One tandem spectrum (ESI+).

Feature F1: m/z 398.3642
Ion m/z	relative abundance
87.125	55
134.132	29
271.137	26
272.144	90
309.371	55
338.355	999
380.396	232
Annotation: Composition C24H48NO3+; not identified further. A better scan would help confirm this. RT 12.9 min.

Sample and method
Source: Homo sapiens
MS platform: LTQ Orbitrap Velos
Run details: treatment: GFP plasmid; material: cells; time: 48 h; strain: HEK293T
Data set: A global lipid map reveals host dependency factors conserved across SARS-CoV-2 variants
